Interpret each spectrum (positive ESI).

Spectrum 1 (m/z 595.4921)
185.120 6
261.228 5
279.234 18 C18H31O2+
316.201 17
391.351 8
391.372 5
401.189 17
401.210 11
403.357 8 C27H47O2+ (loss of C9H20O4)
405.370 11
435.351 20
457.353 8 C26H49O6+ (loss of C10H18)
463.373 7
524.371 7
537.257 5
541.475 5
559.471 47 C36H63O4+ (loss of 2 H2O)
560.474 35
577.483 100 C36H65O5+ (loss of H2O)
578.463 5
578.486 8
595.499 30 C36H67O6+ (precursor)
Annotation: C36H67O6+; most likely C36H66O6 as [M+H]+. No structure assigned. This scan alone may not settle the call. Eluted at 152 s.
Ranked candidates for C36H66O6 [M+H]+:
CCCCCCC(O)CC=CCCCCCCC(C(=O)O)C(=CCC(O)CCCCCC)CCCCCCCC(=O)O (4%)
CCCCCCC(O)CC=CCCCCCCC(C(=O)O)C(=CCCCCCCCCO)CCCCCCCC(=O)O (3%)
none of these (93%)

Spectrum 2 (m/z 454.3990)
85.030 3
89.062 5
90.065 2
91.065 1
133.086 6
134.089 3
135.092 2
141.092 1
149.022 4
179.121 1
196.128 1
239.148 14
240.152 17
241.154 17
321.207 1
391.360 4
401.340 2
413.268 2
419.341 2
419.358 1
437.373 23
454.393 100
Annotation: Precursor loses NH3 to 437.373. Small ions: 85.030 C4H5O2+. Eluted at 157 s.

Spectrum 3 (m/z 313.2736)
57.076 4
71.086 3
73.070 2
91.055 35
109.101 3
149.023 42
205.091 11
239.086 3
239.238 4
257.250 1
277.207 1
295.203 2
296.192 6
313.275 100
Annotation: Ion formula C19H37O3+; adduct and structure open. Eluted at 159 s.

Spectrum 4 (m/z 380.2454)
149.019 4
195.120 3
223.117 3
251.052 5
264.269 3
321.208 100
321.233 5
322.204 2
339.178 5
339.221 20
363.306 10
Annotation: Formula candidates: C18H38NO5S+ (60% of fragment height). Eluted at 159 s.

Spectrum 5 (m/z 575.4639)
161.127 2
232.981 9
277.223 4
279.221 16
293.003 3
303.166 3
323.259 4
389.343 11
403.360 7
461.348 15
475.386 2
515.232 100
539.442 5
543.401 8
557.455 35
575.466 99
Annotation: Tentative composition C36H63O5+. This scan alone may not settle the call. Eluted at 160 s.

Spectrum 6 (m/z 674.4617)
163.111 2
219.175 2
267.123 30 C14H19O5+
323.185 44 C18H27O5+
379.244 5
415.175 23
433.185 26 C23H29O8+
471.235 26
489.249 37 C27H37O8+ (loss of C12H27N)
527.298 49
545.311 70 C31H45O8+ (loss of C8H19N)
583.356 9
601.371 29 C35H53O8+ (loss of C4H11N)
639.425 7 C39H59O7+ (loss of H2O + NH3)
657.438 17 C39H61O8+ (loss of NH3)
674.462 100 C39H64NO8+ (precursor)
Annotation: [M+NH4]+ of C39H60O8, probably CC(C)(C)c1cc(CCC(=O)OCC(CO)(CO)COC(=O)CCc2cc(C(C)(C)C)c(O)c(C(C)(C)C)c2)cc(C(C)(C)C)c1O. Likely class: Benzene and substituted derivatives. Eluted at 161 s.
Ranked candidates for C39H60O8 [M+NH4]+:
CC(C)(C)c1cc(CCC(=O)OCC(CO)(CO)COC(=O)CCc2cc(C(C)(C)C)c(O)c(C(C)(C)C)c2)cc(C(C)(C)C)c1O (71%)
none of these (29%)

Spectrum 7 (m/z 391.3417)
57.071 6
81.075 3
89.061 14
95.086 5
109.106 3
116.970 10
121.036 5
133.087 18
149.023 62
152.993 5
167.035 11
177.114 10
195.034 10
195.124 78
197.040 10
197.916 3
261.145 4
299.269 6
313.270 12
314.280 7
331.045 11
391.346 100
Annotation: Small ions: 95.086 C7H11+, 89.061 C4H9O2+, 57.071 C4H9+. Commonly read as 89.061 (polyethylene glycol unit), though other structures fit. Eluted at 164 s.

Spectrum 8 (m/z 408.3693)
89.061 16
133.086 17
151.097 5 C6H15O4+
177.113 6
195.123 100 C8H19O5+
391.343 59 C22H47O5+ (loss of NH3)
408.367 37 C22H50NO5+ (precursor)
Annotation: [M+NH4]+ of C22H46O5; a weak lead is 2-[2-[2-(2-tetradecoxyethoxy)ethoxy]ethoxy]ethanol, CCCCCCCCCCCCCCOCCOCCOCCOCCO or something close to it. Eluted at 164 s.
Ranked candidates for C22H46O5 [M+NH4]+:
2-[2-[2-(2-tetradecoxyethoxy)ethoxy]ethoxy]ethanol, CCCCCCCCCCCCCCOCCOCCOCCOCCO (51%)
none of these (49%)

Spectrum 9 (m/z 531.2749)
91.057 1
115.053 1
117.072 1
119.086 57 C9H11+
133.066 8 C9H9O+
135.081 1
157.102 1
201.041 1
235.149 3 C18H19+
237.159 1
243.101 1
261.108 1
263.128 8 C15H19O4+
279.125 2
295.120 1
307.121 2
397.202 10 C24H29O5+ (loss of C9H10O)
411.175 6
529.595 2
531.273 100 C33H39O6+ (precursor)
Annotation: Tentative composition C33H39O6+. Another ion of the same compound would help confirm this. Eluted at 164 s.

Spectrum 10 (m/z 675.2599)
267.122 7 C14H19O5+
268.125 5
323.182 12 C25H23+
324.189 7
415.175 3
416.176 7
433.187 3
434.189 6
471.235 3
472.242 7
489.257 5
490.249 10
527.297 5
528.302 14
545.306 8
546.311 20
584.367 5
602.376 12
638.295 3
640.417 3
658.434 7
675.258 100 C33H50KO8P2+ (precursor)
Annotation: Tentative composition C33H50KO8P2+. Another ion of the same compound would help confirm this. Eluted at 165 s.

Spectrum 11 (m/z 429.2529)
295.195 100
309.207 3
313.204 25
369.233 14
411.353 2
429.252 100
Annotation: Formula candidates: C28H33N2O2+ (86% of fragment height); C20H37N4O4S+ (90% of fragment height). Precursor loses C2H4O2 to 369.233. Eluted at 167 s.

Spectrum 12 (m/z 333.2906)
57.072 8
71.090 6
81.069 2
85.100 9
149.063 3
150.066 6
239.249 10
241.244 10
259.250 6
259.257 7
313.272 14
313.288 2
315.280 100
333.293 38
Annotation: Formula candidates: C21H37N2O+ (36% of fragment height); C19H42O2P+ (35% of fragment height). If right, neutral C21H36N2O, [M+H]+. If C21H37N2O+: assigned ions: 315.280 C21H35N2+, 239.249 C15H31N2+, 85.100 C6H13+. Precursor loses H2O to 315.280. Eluted at 169 s.

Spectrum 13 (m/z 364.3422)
89.061 22
133.085 7
151.097 100 C6H15O4+
347.316 30 C20H43O4+ (loss of NH3)
364.345 23 C20H46NO4+ (precursor)
Annotation: [M+NH4]+ of C20H42O4; probably 2-[2-(2-tetradecoxyethoxy)ethoxy]ethanol, CCCCCCCCCCCCCCOCCOCCOCCO or a near isomer. Likely class: Organooxygen compounds. Eluted at 169 s.
Ranked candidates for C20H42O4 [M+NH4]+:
2-[2-(2-tetradecoxyethoxy)ethoxy]ethanol, CCCCCCCCCCCCCCOCCOCCOCCO (72%)
none of these (28%)

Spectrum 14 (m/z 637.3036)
337.023 6
393.086 6 C15H23O8P2+
469.117 3 C21H27O8P2+ (loss of C12H24)
525.179 18 C25H35O8P2+ (loss of C8H16)
581.241 58 C29H43O8P2+ (loss of C4H8)
637.304 100 C33H51O8P2+ (precursor)
Annotation: Tentative composition C33H51O8P2+. Another ion of the same compound would help confirm this. Eluted at 170 s.

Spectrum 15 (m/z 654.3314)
337.023 3
393.085 3
469.116 2
525.180 11 C25H35O8P2+ (loss of C8H19N)
581.242 41 C29H43O8P2+ (loss of C4H11N)
637.304 100 C33H51O8P2+ (loss of NH3)
654.331 16 C33H54NO8P2+ (precursor)
Annotation: Tentative composition C33H54NO8P2+. Eluted at 170 s.
Ranked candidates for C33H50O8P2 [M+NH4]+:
CC(C)(C)c1ccc(OP2(=O)OCC3(CO2)COP(=O)(Oc2ccc(C(C)(C)C)cc2C(C)(C)C)OC3)c(C(C)(C)C)c1 (38%)
none of these (62%)

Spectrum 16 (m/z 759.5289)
184.073 4 C5H15NO4P+
295.194 24
313.203 7
369.231 10
387.240 6
429.252 88
447.261 3
607.461 7
625.466 10
699.503 33 C38H72N2O7P+ (loss of C2H4O2)
759.529 100 C40H76N2O9P+ (precursor)
Annotation: Tentatively the lipid PC 32:4;O (C40H72NO9P, [M+NH4]+). This scan alone may not settle the call. Eluted at 174 s.

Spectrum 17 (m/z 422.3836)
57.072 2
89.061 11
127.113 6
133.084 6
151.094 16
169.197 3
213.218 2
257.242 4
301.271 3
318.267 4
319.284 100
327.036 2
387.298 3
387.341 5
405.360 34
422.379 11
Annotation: Precursor loses NH3 to 405.360. Small ions: 89.061 C4H9O2+. Eluted at 177 s.

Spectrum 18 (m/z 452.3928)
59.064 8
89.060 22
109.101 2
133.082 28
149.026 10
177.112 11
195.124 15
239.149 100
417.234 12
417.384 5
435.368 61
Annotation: Precursor loses NH3 to 435.368. Small ions: 89.060 C4H9O2+. Commonly read as 89.060 (polyethylene glycol unit), though other structures fit. Eluted at 177 s.

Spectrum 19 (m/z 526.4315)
89.060 4
133.086 11
184.068 5
184.084 4
185.076 6
186.076 3 C8H12NO4+
195.033 5
239.150 3 C10H23O6+
327.199 31 C14H31O8+ (loss of C13H29N)
343.311 3
466.249 1
508.439 2
509.170 3
509.334 6
509.396 1
509.409 3 C27H57O8+ (loss of NH3)
509.425 4
526.430 100 C27H60NO8+ (precursor)
Annotation: C27H60NO8+; most likely C27H56O8 as [M+NH4]+. No structure assigned. This scan alone may not settle the call. Eluted at 177 s.
Ranked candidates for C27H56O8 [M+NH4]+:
CCCCCCCCCCCCCOCCOCCOCCOCCOCCOCCOCCO (7%)
CCCCCCCCCCCC(C)OCCOCCOCCOCCOCCOCCOCCO (in silico) (5%)
none of these (88%)

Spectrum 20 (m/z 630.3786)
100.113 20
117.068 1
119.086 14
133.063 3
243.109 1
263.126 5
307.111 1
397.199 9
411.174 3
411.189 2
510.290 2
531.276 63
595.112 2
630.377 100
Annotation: Small ions: 119.086 C9H11+, 100.113 C6H14N+. Eluted at 178 s.

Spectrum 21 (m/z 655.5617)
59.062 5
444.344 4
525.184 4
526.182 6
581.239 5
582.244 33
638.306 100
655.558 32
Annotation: Tentative composition C38H75N2O6+. Another ion of the same compound would help confirm this. Much of the strong signal is not assigned to this ion. Eluted at 179 s.

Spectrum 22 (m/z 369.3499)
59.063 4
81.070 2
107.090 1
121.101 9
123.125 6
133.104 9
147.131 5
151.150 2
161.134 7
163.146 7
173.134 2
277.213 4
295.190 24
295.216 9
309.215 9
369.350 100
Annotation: Ion formula C27H45+; adduct and structure open. This scan alone may not settle the call. Eluted at 179 s.

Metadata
Organism: Homo sapiens
Method: positive mode QTOF
Material: fasted plasma
Clinical group: bipolar disorder (type I)
Dataset: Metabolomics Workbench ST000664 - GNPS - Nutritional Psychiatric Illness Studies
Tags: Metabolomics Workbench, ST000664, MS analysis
